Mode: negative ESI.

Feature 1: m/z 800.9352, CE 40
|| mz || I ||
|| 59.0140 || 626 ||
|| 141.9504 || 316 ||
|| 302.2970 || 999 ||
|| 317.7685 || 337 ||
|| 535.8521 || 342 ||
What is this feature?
Likely multiply charged ion. Another ion of the same compound would help confirm this. Confidence 0.90. The spectrum may be mixed. RT = 15.8 min

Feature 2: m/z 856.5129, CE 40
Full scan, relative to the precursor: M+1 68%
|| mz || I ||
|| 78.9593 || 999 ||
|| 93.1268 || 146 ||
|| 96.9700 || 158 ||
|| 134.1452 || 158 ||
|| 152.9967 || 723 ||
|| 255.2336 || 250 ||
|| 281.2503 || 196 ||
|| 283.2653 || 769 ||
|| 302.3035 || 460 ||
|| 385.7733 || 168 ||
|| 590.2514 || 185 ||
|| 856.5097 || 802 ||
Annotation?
A weak lead: PS 40:6, C46H78NO10P, [M+Na-2H]-. Another ion of the same compound would help confirm this. Confidence 0.64. RT = 16.0 min

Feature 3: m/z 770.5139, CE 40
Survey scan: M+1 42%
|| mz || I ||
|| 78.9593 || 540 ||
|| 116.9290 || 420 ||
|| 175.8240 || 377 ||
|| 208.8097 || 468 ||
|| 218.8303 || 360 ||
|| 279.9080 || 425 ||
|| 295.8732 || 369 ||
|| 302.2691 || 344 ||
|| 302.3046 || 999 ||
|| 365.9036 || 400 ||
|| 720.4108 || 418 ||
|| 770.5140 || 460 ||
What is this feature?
Ion formula probably C45H73NO7P-. Another ion of the same compound would help confirm this. Much of the strong signal is not assigned to this ion. RT = 16.2 min

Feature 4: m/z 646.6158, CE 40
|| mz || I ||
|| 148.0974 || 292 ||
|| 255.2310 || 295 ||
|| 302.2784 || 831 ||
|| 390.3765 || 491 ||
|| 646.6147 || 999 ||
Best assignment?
Main product ions: 390.3765 C26H48NO-, 148.0974 C6H14NO3-. Ion formula probably C42H80NO3-. The spectrum may be mixed. RT = 16.3 min

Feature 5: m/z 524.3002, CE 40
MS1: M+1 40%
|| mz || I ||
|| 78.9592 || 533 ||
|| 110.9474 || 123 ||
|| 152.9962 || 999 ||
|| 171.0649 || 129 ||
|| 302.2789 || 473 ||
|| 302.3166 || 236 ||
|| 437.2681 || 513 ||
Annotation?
Fragment formulas: 437.2681 C21H42O7P-, 152.9962 C3H6O5P-, 78.9592 O3P-. Probably LPS 18:0, C24H48NO9P, as [M-H]-. Confidence 0.82. RT = 16.3 min

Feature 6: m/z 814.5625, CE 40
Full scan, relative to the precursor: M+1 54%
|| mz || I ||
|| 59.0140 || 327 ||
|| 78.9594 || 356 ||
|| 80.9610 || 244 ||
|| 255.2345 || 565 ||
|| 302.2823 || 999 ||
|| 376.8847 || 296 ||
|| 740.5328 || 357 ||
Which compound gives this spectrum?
Ion formula C44H81NO10P-; adduct and structure open. This scan alone may not settle the call. RT = 16.3 min

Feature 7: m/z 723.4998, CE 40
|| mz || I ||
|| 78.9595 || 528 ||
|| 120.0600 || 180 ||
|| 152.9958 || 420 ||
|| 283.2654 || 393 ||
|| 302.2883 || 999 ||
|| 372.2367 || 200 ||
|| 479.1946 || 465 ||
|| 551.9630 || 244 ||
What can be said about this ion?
Ion formula probably C41H72O8P-. Much of the strong signal is not assigned to this ion. The spectrum may be mixed. RT = 16.3 min

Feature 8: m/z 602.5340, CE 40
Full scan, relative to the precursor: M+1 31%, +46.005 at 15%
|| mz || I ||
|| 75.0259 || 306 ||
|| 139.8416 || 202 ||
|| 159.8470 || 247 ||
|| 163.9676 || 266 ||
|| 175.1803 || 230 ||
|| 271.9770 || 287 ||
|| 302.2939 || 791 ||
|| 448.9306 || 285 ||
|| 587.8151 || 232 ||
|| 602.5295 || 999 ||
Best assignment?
Likely inorganic or metal-containing ion. Confidence 0.65. RT = 16.4 min

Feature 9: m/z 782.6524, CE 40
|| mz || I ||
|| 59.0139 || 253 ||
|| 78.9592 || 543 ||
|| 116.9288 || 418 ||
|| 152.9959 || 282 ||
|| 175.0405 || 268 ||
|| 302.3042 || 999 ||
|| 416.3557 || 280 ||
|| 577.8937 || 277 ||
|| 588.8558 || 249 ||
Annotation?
Ion formula probably C46H88NO8-. The spectrum may be mixed. RT = 16.4 min

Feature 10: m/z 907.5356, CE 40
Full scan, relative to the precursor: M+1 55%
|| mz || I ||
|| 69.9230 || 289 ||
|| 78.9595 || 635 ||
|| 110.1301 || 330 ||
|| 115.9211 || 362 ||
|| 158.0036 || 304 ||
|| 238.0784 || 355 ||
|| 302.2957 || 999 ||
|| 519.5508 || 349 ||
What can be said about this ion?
Fragments: 519.5508 C36H71O-, 78.9595 O3P-. Ion formula probably C49H80O13P-. RT = 16.4 min

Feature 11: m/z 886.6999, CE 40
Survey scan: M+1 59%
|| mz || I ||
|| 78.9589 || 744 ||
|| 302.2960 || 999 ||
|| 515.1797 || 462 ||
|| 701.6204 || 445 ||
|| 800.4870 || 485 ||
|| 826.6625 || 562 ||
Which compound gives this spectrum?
Ion formula probably C50H96NO11-. Another ion of the same compound would help confirm this. Much of the strong signal is not assigned to this ion. RT = 16.5 min

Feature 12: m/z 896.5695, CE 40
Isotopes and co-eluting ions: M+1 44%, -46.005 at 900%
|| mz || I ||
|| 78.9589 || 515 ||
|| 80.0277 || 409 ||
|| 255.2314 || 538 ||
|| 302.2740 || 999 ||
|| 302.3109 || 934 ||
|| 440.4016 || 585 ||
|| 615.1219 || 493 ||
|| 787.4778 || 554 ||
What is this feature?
Ion formula probably C48H83NO12P-. Another ion of the same compound would help confirm this. RT = 16.5 min

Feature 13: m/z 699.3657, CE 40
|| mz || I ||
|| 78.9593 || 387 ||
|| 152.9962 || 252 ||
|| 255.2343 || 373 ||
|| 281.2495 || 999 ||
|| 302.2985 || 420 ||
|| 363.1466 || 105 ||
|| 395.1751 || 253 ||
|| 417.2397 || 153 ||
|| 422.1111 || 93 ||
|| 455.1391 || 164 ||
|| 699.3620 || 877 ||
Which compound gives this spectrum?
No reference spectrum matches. Ranked ion formulas (unconfirmed): C38H51F3N4O3P-, score 0.17. The spectrum may be mixed. RT = 16.6 min

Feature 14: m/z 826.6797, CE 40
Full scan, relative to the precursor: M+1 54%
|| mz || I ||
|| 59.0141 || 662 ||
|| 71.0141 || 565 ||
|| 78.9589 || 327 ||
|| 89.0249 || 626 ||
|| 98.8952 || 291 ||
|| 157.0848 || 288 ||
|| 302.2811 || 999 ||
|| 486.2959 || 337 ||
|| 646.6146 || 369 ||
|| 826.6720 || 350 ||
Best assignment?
Ion formula probably C48H92NO9-. RT = 16.6 min

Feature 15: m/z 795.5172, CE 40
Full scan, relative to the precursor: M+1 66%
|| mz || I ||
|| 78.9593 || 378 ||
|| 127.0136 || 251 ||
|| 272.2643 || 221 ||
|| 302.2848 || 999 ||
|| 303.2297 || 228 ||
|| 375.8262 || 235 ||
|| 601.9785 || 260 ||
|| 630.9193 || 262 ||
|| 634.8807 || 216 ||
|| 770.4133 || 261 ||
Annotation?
Ion formula C44H76O10P-; adduct and structure open. This scan alone may not settle the call. Much of the strong signal is not assigned to this ion. RT = 16.6 min

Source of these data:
Mass spectrometer: Thermo Q Exactive HF hybrid Orbitrap
Preparation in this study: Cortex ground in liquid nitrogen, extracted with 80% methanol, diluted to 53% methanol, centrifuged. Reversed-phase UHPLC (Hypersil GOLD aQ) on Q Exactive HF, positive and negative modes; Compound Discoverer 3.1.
This injection: run type: pooled QC; chromatography: Reversed phase; Thermo Hypersil GOLD aQ (100 x 2.1mm,1.9um); material: Brain cortex
Project: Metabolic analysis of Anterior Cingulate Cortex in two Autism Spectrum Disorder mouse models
